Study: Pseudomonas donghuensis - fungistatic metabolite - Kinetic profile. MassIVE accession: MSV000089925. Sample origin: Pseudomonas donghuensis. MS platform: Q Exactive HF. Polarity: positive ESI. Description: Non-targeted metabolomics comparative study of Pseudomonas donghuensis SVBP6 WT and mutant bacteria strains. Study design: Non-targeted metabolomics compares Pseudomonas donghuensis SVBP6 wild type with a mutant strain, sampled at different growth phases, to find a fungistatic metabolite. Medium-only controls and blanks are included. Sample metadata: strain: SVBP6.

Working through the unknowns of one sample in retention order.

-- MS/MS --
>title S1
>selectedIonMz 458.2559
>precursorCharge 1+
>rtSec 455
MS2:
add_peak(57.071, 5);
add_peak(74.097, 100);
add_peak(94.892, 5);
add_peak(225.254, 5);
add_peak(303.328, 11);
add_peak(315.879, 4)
Fragments with one fitting formula: 74.097 C4H12N+. Ranked ion formulas (unconfirmed): C23H40NO6S+ (score 0.11, explains 46%). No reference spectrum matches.

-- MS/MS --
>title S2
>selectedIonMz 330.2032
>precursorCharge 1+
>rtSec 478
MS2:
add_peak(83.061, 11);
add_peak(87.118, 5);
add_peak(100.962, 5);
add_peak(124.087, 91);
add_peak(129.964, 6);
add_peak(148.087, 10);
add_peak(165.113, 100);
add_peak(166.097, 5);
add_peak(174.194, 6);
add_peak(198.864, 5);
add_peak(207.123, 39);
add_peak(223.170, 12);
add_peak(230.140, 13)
Fragments with one fitting formula: 166.097 C8H12N3O+, 165.113 C8H13N4+, 124.087 C6H10N3+, 83.061 C4H7N2+. Ranked ion formulas (unconfirmed): C16H24N7O+ (score 0.18, explains 72%). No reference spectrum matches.

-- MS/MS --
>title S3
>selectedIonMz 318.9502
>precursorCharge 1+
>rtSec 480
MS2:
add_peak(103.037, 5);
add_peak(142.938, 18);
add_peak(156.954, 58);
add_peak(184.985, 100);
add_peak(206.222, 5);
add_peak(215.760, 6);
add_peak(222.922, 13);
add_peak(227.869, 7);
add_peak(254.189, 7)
Reads as inorganic or metal-containing ion.

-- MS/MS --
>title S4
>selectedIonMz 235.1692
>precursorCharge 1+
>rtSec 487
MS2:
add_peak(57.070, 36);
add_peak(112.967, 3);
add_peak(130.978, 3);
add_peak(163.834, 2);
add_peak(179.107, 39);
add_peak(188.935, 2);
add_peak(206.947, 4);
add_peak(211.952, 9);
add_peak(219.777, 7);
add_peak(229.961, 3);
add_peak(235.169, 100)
[M+H]+ of C15H22O2; best candidate, uncertain: 3,5-Ditert-butyl-4-hydroxybenzaldehyde, CC(C)(C)c1cc(C=O)cc(C(C)(C)C)c1O.
Ranked candidates for C15H22O2 [M+H]+: 3,5-Ditert-butyl-4-hydroxybenzaldehyde, CC(C)(C)c1cc(C=O)cc(C(C)(C)C)c1O, p=56%; 3,5-Di-tert-butylsalicylaldehyde, CC(C)(C)c1cc(C=O)c(O)c(C(C)(C)C)c1, p=9%; something else, p=35%
Annotated peaks: 235.169 C15H23O2+ (precursor); 179.107 C11H15O2+; 57.070 C4H9+

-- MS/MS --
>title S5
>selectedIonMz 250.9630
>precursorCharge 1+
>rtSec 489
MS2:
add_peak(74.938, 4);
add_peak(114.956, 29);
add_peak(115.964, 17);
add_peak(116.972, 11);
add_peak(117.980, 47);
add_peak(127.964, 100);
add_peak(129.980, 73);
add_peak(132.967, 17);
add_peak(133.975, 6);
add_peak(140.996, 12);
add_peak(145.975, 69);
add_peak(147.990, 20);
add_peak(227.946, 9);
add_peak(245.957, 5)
Reads as inorganic or metal-containing ion.

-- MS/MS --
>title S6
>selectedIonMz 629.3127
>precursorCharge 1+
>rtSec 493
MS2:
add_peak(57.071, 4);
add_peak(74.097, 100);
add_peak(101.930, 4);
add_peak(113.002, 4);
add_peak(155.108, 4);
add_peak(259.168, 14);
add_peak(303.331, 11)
Fragments with one fitting formula: 74.097 C4H12N+. Formula: undetermined. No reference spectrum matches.

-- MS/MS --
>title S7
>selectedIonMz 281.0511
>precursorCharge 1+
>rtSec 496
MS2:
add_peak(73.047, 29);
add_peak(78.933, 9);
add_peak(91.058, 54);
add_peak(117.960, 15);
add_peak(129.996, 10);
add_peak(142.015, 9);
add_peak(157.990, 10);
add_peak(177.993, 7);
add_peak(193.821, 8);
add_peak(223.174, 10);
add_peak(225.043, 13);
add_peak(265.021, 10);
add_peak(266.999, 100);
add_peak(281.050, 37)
Reads as siloxane background ion.

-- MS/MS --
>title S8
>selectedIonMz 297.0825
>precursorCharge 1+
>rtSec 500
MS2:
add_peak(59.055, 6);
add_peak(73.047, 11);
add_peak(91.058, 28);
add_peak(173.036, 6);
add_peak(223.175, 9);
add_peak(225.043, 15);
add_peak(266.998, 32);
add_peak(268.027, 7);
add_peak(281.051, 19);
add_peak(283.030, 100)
Reads as iron adduct ion (FeC10H25O4S+).

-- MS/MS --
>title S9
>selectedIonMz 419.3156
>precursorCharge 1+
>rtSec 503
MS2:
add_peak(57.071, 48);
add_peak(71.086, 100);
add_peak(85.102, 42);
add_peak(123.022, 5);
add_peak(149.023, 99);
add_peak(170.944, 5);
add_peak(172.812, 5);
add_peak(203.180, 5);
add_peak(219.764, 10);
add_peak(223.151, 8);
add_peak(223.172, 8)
Likely formula C26H42O4 ([M+H]+, ion C26H43O4+). Likely class: Benzene and substituted derivatives.
Ranked candidates for C26H42O4 [M+H]+: Diisononyl phthalate, CC(C)CCCCCCOC(=O)c1ccccc1C(=O)OCCCCCCC(C)C, p=30%; Bis(3,5,5-trimethylhexyl) phthalate, CC(CCOC(=O)c1ccccc1C(=O)OCCC(C)CC(C)(C)C)CC(C)(C)C, p=5%; bis(2,4-dimethylheptyl) benzene-1,2-dicarboxylate, CCCC(C)CC(C)COC(=O)c1ccccc1C(=O)OCC(C)CC(C)CCC, p=3%; something else, p=62%
Annotated peaks: 203.180 C15H23+; 149.023 C8H5O3+; 85.102 C6H13+; 71.086 C5H11+; 57.071 C4H9+

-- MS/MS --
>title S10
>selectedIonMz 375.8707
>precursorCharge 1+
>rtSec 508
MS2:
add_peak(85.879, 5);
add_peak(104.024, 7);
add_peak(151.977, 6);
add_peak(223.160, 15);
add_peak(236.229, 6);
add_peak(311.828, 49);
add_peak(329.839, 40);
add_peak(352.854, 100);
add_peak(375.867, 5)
Reads as inorganic or metal-containing ion.

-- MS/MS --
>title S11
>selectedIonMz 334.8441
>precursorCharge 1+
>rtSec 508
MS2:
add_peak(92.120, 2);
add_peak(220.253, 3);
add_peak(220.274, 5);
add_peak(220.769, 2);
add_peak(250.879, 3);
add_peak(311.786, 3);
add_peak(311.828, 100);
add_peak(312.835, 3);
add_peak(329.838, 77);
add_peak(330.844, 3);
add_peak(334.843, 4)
Reads as inorganic or metal-containing ion.

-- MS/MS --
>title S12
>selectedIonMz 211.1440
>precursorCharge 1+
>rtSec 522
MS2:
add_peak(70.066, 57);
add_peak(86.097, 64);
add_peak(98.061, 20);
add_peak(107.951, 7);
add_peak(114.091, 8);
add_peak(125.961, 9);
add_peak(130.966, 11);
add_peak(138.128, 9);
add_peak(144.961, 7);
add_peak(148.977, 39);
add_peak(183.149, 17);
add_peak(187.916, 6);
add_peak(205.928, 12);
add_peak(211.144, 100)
[M+H]+ of C11H18N2O2; a weak lead is Cyclo(proline-leucine), CC(C)CC1NC(=O)C2CCCN2C1=O or something close to it.
Ranked candidates for C11H18N2O2 [M+H]+: Cyclo(proline-leucine), CC(C)CC1NC(=O)C2CCCN2C1=O, p=33%; something else, p=67%
Annotated peaks: 211.144 C11H19N2O2+ (precursor); 183.149 C10H19N2O+; 138.128 C9H16N+; 114.091 C6H12NO+; 98.061 C5H8NO+; 86.097 C5H12N+; 70.066 C4H8N+

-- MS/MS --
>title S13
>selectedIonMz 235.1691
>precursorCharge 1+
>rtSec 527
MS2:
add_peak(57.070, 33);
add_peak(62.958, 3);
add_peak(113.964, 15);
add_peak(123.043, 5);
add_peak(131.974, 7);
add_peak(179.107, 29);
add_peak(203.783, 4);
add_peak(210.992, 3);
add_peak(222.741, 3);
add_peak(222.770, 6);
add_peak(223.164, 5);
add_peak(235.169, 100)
[M+H]+ of C15H22O2; best candidate, uncertain: 3,5-Ditert-butyl-4-hydroxybenzaldehyde, CC(C)(C)c1cc(C=O)cc(C(C)(C)C)c1O. This scan alone may not settle the call.
Ranked candidates for C15H22O2 [M+H]+: 3,5-Ditert-butyl-4-hydroxybenzaldehyde, CC(C)(C)c1cc(C=O)cc(C(C)(C)C)c1O, p=57%; 3,5-Di-tert-butylsalicylaldehyde, CC(C)(C)c1cc(C=O)c(O)c(C(C)(C)C)c1, p=9%; something else, p=34%
Annotated peaks: 235.169 C15H23O2+ (precursor); 179.107 C11H15O2+; 123.043 C7H7O2+; 57.070 C4H9+

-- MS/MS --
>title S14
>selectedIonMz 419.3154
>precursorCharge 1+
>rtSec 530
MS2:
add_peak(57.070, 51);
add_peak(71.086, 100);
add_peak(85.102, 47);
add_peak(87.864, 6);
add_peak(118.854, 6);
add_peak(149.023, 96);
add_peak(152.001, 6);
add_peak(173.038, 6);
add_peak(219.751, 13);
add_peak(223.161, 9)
Likely formula C26H42O4 ([M+H]+, ion C26H43O4+). Likely class: Benzene and substituted derivatives.
Ranked candidates for C26H42O4 [M+H]+: Diisononyl phthalate, CC(C)CCCCCCOC(=O)c1ccccc1C(=O)OCCCCCCC(C)C, p=30%; Bis(3,5,5-trimethylhexyl) phthalate, CC(CCOC(=O)c1ccccc1C(=O)OCCC(C)CC(C)(C)C)CC(C)(C)C, p=5%; bis(2,4-dimethylheptyl) benzene-1,2-dicarboxylate, CCCC(C)CC(C)COC(=O)c1ccccc1C(=O)OCC(C)CC(C)CCC, p=3%; something else, p=62%
Annotated peaks: 149.023 C8H5O3+; 85.102 C6H13+; 71.086 C5H11+; 57.070 C4H9+

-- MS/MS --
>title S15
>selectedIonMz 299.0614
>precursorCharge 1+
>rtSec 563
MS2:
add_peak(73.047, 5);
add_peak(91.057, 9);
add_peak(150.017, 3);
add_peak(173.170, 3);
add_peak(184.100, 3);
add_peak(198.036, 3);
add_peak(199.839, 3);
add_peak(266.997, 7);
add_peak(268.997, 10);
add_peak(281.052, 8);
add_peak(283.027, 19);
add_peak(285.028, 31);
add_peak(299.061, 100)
Reads as metal adduct ion.

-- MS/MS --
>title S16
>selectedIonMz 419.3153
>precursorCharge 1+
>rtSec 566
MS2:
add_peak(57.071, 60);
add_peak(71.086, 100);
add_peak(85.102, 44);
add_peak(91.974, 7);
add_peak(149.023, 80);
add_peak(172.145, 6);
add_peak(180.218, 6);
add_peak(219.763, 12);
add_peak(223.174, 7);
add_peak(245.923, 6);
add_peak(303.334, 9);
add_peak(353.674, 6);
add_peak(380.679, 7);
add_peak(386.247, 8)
Likely formula C26H42O4 ([M+H]+, ion C26H43O4+). Likely class: Benzene and substituted derivatives.
Ranked candidates for C26H42O4 [M+H]+: Diisononyl phthalate, CC(C)CCCCCCOC(=O)c1ccccc1C(=O)OCCCCCCC(C)C, p=30%; Bis(3,5,5-trimethylhexyl) phthalate, CC(CCOC(=O)c1ccccc1C(=O)OCCC(C)CC(C)(C)C)CC(C)(C)C, p=5%; bis(2,4-dimethylheptyl) benzene-1,2-dicarboxylate, CCCC(C)CC(C)COC(=O)c1ccccc1C(=O)OCC(C)CC(C)CCC, p=3%; something else, p=62%
Annotated peaks: 149.023 C8H5O3+; 85.102 C6H13+; 71.086 C5H11+; 57.071 C4H9+

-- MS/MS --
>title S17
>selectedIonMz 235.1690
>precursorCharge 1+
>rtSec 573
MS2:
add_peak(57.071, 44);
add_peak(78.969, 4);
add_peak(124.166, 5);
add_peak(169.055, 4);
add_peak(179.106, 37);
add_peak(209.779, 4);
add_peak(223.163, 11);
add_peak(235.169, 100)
[M+H]+ of C15H22O2; a weak lead is 3,5-Ditert-butyl-4-hydroxybenzaldehyde, CC(C)(C)c1cc(C=O)cc(C(C)(C)C)c1O or something close to it.
Ranked candidates for C15H22O2 [M+H]+: 3,5-Ditert-butyl-4-hydroxybenzaldehyde, CC(C)(C)c1cc(C=O)cc(C(C)(C)C)c1O, p=35%; 3,5-Di-tert-butylsalicylaldehyde, CC(C)(C)c1cc(C=O)c(O)c(C(C)(C)C)c1, p=13%; something else, p=52%
Annotated peaks: 235.169 C15H23O2+ (precursor); 179.106 C11H15O2+; 57.071 C4H9+

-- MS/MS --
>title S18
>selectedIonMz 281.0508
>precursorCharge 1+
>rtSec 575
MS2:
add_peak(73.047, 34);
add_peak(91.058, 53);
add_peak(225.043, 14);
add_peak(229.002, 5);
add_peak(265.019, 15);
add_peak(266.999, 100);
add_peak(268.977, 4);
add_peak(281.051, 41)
Reads as siloxane background ion.

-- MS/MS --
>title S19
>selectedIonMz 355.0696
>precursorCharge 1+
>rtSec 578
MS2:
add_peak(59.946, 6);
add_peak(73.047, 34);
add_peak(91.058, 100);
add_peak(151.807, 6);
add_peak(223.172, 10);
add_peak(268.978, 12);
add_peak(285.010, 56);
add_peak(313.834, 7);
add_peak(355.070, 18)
Reads as siloxane background ion.

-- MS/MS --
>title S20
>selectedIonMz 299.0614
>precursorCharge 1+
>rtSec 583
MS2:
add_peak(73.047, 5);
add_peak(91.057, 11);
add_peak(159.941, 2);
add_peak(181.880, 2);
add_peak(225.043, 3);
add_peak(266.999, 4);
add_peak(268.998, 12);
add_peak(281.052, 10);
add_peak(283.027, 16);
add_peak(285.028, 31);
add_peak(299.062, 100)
Reads as metal adduct ion.
